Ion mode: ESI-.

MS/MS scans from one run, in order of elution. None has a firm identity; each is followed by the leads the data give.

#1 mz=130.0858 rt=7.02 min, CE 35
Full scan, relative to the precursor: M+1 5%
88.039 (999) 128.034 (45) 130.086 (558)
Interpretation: Precursor loses C3H6 to 88.039. Small ions: 88.039 C3H6NO2-. Candidate ion formulas, none certain: C6H12NO2- 0.63. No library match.

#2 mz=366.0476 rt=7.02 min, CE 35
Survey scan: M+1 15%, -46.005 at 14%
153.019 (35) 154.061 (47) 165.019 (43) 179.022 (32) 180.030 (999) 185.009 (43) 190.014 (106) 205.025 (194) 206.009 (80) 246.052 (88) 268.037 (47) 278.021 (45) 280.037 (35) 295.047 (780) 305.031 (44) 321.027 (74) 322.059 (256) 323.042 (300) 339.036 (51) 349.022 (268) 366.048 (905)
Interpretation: Precursor loses NH3 to 349.022, HNCO to 323.042, CO2 to 322.059, C6H8O6 to 190.014. Candidate ion formulas, none certain: C15H13ClN3O6- 0.13. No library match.

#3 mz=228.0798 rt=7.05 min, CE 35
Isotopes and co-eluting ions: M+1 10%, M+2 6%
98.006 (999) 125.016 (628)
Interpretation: [M-H]- of C9H15N3O2S, probably Ergothioneine, C[N+](C)(C)C(Cc1cnc([S-])[nH]1)C(=O)O. Estimated probability 0.83.
Candidates for C9H15N3O2S [M-H]-, with the chance of each: Ergothioneine, C[N+](C)(C)C(Cc1cnc([S-])[nH]1)C(=O)O 83%; other 17%
Annotated peaks: 98.006 C4H4NS- (loss of C5H10N2O2); 125.016 C5H5N2S- (loss of C4H9NO2)

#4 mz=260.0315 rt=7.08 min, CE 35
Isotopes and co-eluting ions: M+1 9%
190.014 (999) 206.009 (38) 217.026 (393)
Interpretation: Precursor loses HNCO to 217.026. Candidate ion formulas, none certain: C9H11NO6P- 0.80. Top candidate: [M-H]- of C9H12NO6P. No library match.

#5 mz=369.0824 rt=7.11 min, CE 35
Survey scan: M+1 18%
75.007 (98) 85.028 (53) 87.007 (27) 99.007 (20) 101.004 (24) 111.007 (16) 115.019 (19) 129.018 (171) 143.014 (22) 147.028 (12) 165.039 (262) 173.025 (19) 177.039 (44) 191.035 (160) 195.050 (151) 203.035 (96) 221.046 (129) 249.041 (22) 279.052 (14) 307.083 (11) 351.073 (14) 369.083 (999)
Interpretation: Candidate ion formulas, none certain: C16H17O10- 0.85; C17H13N4O6- 0.09. Top candidate: [M-H]- of C16H18O10. Under C16H17O10-: assigned ions: 351.073 C16H15O9-, 307.083 C15H15O7-, 279.052 C13H11O7-, 249.041 C12H9O6-, 221.046 C11H9O5-, 203.035 C11H7O4-, 195.050 C6H11O7-, 191.035 C10H7O4-, 177.039 C6H9O6-, 165.039 C5H9O6-, 129.018 C5H5O4-, 99.007 C4H3O3-, 87.007 C3H3O3-, 85.028 C4H5O2-, 75.007 C2H3O3-. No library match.

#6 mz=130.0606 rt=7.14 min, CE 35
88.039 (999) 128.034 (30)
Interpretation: Small ions: 88.039 C3H6NO2-. Candidate ion formulas, none certain: C4H8N3O2- 0.38. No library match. The spectrum may be mixed.

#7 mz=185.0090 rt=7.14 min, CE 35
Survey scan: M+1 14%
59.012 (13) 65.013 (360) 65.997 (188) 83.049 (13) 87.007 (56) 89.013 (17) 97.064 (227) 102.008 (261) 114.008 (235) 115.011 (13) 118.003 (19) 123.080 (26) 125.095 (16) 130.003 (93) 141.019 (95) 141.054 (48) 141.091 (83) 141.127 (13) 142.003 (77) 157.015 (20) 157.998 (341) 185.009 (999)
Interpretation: Precursor loses HCN to 157.998, HNCO to 142.003, CO2 to 141.019. Small ions: 87.007 C3H3O3-. Formula: undetermined. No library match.

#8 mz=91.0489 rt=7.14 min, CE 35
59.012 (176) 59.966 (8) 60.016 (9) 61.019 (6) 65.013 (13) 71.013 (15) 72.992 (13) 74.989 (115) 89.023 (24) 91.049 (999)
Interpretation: Small ions: 59.012 C2H3O2-. Formula: undetermined. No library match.

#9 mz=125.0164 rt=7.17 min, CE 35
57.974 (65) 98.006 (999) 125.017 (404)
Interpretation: Precursor loses HCN to 98.006. Candidate ion formulas, none certain: C5H5N2S- 0.87. Top candidate: [M-H]- of C5H6N2S. Under C5H5N2S-: main product ions: 98.006 C4H4NS-, 57.974 CNS-. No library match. The spectrum may be mixed.

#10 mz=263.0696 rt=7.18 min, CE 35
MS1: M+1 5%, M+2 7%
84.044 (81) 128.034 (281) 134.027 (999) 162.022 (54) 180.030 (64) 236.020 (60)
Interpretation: Precursor loses C5H7NO3 to 134.027. Candidate ion formulas, none certain: C12H11N2O5- 0.17. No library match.

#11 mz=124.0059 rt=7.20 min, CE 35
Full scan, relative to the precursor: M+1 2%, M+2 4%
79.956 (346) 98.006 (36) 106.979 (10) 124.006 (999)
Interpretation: Reads as inorganic or metal-containing ion. Estimated probability 0.80.

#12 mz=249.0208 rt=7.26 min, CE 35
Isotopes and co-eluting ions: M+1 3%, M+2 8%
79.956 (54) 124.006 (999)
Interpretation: Tentative composition C4H13N2O6S2-. Estimated probability 0.84.
Annotated peaks: 124.006 C2H6NO3S- (loss of C2H7NO3S)

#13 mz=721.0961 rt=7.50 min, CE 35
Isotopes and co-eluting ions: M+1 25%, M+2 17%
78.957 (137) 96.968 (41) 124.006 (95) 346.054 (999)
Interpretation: Tentative composition C20H31N6O17P2S-. Estimated probability 0.61.
Candidates for C18H28N6O15P2S [M+CH3COO]-, with the chance of each: Nc1ncnc2c1ncn2C1OC(COP(=O)(O)OP(=O)(O)OCC2OC(SCC(N)C(=O)O)C(O)C2O)C(O)C1O 11%; other 89%
Annotated peaks: 78.957 O3P-; 96.968 H2O4P-

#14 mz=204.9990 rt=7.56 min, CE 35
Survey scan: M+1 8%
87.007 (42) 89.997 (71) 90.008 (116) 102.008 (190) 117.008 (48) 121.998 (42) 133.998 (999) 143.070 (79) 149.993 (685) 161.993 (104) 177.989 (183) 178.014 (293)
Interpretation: Precursor loses HCN to 177.989, HNCO to 161.993. Formula: undetermined. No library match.

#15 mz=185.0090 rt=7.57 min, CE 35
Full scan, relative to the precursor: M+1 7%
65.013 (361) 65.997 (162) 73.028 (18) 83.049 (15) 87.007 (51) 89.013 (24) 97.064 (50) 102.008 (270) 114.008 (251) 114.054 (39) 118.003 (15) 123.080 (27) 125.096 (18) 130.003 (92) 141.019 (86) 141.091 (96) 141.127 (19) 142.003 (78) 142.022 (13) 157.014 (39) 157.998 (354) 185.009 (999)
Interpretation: Precursor loses HCN to 157.998, CO to 157.014, HNCO to 142.003, CO2 to 141.019. Small ions: 87.007 C3H3O3-, 73.028 C3H5O2-. Formula: undetermined. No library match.

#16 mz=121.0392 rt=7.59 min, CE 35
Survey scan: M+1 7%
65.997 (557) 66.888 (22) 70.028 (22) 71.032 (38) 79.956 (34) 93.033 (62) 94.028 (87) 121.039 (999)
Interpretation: Precursor loses HCN to 94.028. Candidate ion formulas, none certain: C6H5N2O- 0.78. Top candidate: [M-H]- of C6H6N2O. Under C6H5N2O-: fragments: 94.028 C5H4NO-, 65.997 C3NO-. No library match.

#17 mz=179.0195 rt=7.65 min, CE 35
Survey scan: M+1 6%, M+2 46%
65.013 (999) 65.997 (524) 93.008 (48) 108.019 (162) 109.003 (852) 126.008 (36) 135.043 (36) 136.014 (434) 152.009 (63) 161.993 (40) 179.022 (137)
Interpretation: Precursor loses HNCO to 136.014. Small ions: 108.019 C4H2N3O-. Formula: undetermined. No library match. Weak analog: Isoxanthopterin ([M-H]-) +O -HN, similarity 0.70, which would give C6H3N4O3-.

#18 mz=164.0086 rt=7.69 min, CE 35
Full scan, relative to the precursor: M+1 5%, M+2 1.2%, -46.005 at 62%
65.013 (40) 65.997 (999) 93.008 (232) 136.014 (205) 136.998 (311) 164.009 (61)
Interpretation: Reads as magnesium adduct ion (MgC5H4N2O3-). Estimated probability 0.56.

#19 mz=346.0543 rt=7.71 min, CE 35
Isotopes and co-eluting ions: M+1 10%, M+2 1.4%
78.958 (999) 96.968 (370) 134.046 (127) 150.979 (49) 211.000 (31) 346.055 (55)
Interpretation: [M-H]- of C10H14N5O7P, probably adenosine 5'-monophosphate, Nc1ncnc2c1ncn2C1OC(COP(=O)(O)O)C(O)C1O. Class: Purine nucleotides. Estimated probability 0.86.
Candidates for C10H14N5O7P [M-H]-, with the chance of each: adenosine 5'-monophosphate, Nc1ncnc2c1ncn2C1OC(COP(=O)(O)O)C(O)C1O 86%; other 14%
Annotated peaks: 78.958 O3P- metaphosphate; 96.968 H2O4P- dihydrogen phosphate; 346.055 C10H13N5O7P- precursor

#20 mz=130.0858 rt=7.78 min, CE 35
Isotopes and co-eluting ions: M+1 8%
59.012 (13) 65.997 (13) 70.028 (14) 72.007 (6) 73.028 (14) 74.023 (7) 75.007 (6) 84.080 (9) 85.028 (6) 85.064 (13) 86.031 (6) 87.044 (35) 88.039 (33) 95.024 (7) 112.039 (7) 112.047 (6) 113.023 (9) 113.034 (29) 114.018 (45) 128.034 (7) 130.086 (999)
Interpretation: Precursor loses C3H6 to 88.039, CH3NO to 85.064, CH2O2 to 84.080, C4H8 to 74.023. Small ions: 88.039 C3H6NO2-, 87.044 C4H7O2-, 84.080 C5H10N-, 74.023 C2H4NO2-, 73.028 C3H5O2-, 72.007 C2H2NO2-, 70.028 C3H4NO-, 59.012 C2H3O2-. Possible markers: 74.023 (glycinate). Formula: undetermined. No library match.

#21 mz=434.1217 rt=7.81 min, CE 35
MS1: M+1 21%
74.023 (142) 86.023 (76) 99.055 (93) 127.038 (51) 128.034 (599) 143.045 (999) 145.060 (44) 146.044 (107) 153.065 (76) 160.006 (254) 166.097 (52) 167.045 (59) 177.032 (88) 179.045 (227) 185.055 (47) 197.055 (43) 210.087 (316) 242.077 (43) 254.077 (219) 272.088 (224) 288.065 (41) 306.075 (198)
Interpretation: Small ions: 86.023 C3H4NO2-, 74.023 C2H4NO2-. Formula: undetermined. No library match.

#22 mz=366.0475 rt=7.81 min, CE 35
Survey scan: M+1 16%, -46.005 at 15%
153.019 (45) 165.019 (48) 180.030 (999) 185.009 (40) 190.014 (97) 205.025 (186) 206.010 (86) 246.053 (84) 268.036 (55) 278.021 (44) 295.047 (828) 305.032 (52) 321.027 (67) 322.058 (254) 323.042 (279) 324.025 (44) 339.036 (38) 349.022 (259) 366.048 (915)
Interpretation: Precursor loses NH3 to 349.022, HNCO to 323.042, CO2 to 322.058. Candidate ion formulas, none certain: C15H13ClN3O6- 0.18. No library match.
